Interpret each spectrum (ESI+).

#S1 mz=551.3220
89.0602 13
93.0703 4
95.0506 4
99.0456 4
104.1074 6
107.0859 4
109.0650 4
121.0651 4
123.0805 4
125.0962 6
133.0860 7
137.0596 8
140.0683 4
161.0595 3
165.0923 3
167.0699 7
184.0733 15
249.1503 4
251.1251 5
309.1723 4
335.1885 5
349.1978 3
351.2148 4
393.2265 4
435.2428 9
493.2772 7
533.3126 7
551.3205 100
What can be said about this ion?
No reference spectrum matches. No formula scored well. Neutral losses: H2O to 533.3126. Fragments with one fitting formula: 133.0860 C6H13O3+, 125.0962 C8H13O+, 121.0651 C8H9O+, 109.0650 C7H9O+, 107.0859 C8H11+, 104.1074 C5H14NO+, 93.0703 C7H9+, 89.0602 C4H9O2+. Possible markers: 133.0860 (polyethylene glycol unit), 104.1074 (choline), 89.0602 (polyethylene glycol unit). RT = 3.7 min

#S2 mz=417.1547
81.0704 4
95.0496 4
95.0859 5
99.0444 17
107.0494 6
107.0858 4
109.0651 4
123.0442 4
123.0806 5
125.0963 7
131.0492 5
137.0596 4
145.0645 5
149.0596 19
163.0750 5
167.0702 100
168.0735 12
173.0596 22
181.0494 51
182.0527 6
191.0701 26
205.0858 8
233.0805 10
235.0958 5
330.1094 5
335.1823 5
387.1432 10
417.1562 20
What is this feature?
Tentatively Ciwujiatone, COc1cc(C(=O)C2COC(c3cc(OC)c(O)c(OC)c3)C2CO)cc(OC)c1O (C22H26O9, [M+H-H2O]+). (p = 0.55). RT = 3.7 min.
Peak assignments: 417.1562 C22H25O8+ (precursor); 387.1432 C21H23O7+; 235.0958 C13H15O4+; 233.0805 C13H13O4+; 205.0858 C12H13O3+; 191.0701 C11H11O3+; 181.0494 C9H9O4+; 173.0596 C11H9O2+; 167.0702 C9H11O3+; 163.0750 C10H11O2+; 149.0596 C9H9O2+; 145.0645 C10H9O+; 137.0596 C8H9O2+; 131.0492 C9H7O+; 125.0963 C8H13O+; 109.0651 C7H9O+; 107.0858 C8H11+; 107.0494 C7H7O+; 99.0444 C5H7O2+; 95.0859 C7H11+; 81.0704 C6H9+
Chance of each structure for C22H26O9 [M+H-H2O]+: 0.55 Ciwujiatone, COc1cc(C(=O)C2COC(c3cc(OC)c(O)c(OC)c3)C2CO)cc(OC)c1O; 0.03 COc1cc(C2OCC3C2COC3(O)c2cc(OC)c(O)c(OC)c2)cc(OC)c1O (in silico); 0.42 something else

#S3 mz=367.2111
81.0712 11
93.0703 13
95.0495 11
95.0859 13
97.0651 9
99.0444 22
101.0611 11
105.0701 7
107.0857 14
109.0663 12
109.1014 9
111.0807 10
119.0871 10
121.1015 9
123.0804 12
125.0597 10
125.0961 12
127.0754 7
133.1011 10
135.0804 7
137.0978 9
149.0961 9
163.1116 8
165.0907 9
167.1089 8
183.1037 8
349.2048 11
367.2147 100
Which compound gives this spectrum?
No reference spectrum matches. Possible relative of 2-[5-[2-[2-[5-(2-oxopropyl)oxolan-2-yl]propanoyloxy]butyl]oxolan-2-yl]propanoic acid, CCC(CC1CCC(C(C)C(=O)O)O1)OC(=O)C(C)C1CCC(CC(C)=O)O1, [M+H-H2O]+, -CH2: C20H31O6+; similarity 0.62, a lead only. Formula candidates: C20H31O6+ (71% of fragment height). Fragments with one fitting formula: 163.1116 C11H15O+, 149.0961 C10H13O+, 133.1011 C10H13+, 127.0754 C7H11O2+, 125.0961 C8H13O+, 125.0597 C7H9O2+, 121.1015 C9H13+, 111.0807 C7H11O+, 109.1014 C8H13+, 107.0857 C8H11+, 105.0701 C8H9+, 99.0444 C5H7O2+, 97.0651 C6H9O+, 95.0859 C7H11+, 95.0495 C6H7O+, 93.0703 C7H9+. RT = 3.7 min

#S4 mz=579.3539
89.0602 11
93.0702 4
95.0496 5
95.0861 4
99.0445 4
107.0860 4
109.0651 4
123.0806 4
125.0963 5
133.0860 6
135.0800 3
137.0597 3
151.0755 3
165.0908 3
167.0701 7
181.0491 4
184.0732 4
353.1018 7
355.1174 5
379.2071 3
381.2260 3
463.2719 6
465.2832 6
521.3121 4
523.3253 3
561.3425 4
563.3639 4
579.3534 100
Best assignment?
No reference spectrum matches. No formula scored well. Neutral losses: H2O to 561.3425. Fragments with one fitting formula: 133.0860 C6H13O3+, 125.0963 C8H13O+, 109.0651 C7H9O+, 107.0860 C8H11+, 99.0445 C5H7O2+, 95.0861 C7H11+, 95.0496 C6H7O+, 93.0702 C7H9+, 89.0602 C4H9O2+. Possible markers: 133.0860 (polyethylene glycol unit), 89.0602 (polyethylene glycol unit). RT = 3.7 min

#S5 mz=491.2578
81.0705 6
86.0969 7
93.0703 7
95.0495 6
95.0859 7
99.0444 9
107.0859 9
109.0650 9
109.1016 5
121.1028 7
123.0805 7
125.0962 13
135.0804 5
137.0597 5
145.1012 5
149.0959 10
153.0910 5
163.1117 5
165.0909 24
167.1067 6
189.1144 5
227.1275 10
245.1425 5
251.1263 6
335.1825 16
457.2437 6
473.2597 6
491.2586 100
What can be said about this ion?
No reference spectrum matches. No formula scored well. Fragments with one fitting formula: 163.1117 C11H15O+, 149.0959 C10H13O+, 145.1012 C11H13+, 125.0962 C8H13O+, 109.1016 C8H13+, 109.0650 C7H9O+, 107.0859 C8H11+, 99.0444 C5H7O2+, 95.0859 C7H11+, 95.0495 C6H7O+, 93.0703 C7H9+, 86.0969 C5H12N+, 81.0705 C6H9+. Possible markers: 86.0969 (leucine or isoleucine immonium). RT = 3.7 min

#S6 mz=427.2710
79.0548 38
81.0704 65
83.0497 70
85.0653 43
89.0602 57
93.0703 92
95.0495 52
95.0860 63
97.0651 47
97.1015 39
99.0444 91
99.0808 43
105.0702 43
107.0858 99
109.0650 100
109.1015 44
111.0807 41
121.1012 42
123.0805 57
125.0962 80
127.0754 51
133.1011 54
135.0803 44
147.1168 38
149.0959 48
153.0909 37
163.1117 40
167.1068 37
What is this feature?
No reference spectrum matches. No formula scored well. Fragments with one fitting formula: 163.1117 C11H15O+, 149.0959 C10H13O+, 147.1168 C11H15+, 133.1011 C10H13+, 127.0754 C7H11O2+, 125.0962 C8H13O+, 121.1012 C9H13+, 111.0807 C7H11O+, 109.1015 C8H13+, 109.0650 C7H9O+, 107.0858 C8H11+, 105.0702 C8H9+, 99.0808 C6H11O+, 99.0444 C5H7O2+, 97.1015 C7H13+, 97.0651 C6H9O+, 95.0860 C7H11+, 95.0495 C6H7O+, 93.0703 C7H9+, 89.0602 C4H9O2+, 85.0653 C5H9O+, 83.0497 C5H7O+, 81.0704 C6H9+, 79.0548 C6H7+. Possible markers: 89.0602 (polyethylene glycol unit). RT = 3.7 min

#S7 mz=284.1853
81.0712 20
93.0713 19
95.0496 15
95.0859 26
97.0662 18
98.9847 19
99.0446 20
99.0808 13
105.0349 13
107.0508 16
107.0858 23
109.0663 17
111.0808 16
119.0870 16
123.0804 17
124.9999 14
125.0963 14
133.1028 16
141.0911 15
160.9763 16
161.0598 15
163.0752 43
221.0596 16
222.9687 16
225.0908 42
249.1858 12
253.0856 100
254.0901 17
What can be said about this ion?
Ion formula C15H26NO4+; adduct and structure open. A better scan would help confirm this. Much of the strong signal is not assigned to this ion. RT = 3.7 min

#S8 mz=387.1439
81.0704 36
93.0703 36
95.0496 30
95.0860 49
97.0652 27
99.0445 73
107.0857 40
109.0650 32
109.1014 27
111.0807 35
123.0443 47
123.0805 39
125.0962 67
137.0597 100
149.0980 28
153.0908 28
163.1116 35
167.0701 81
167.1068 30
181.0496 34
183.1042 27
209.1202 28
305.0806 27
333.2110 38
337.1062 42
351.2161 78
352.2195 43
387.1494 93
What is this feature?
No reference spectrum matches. No formula scored well. Fragments with one fitting formula: 163.1116 C11H15O+, 125.0962 C8H13O+, 123.0443 C7H7O2+, 111.0807 C7H11O+, 109.1014 C8H13+, 109.0650 C7H9O+, 107.0857 C8H11+, 99.0445 C5H7O2+, 97.0652 C6H9O+, 95.0860 C7H11+, 95.0496 C6H7O+, 93.0703 C7H9+, 81.0704 C6H9+. RT = 3.7 min

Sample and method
Source: Homo sapiens
Acquired on: Q Exactive
Study design: Untargeted LC-MS/MS of human skin swabs collected after people interacted with public drinking fountains, as a course project.
Material: skin swab
Title: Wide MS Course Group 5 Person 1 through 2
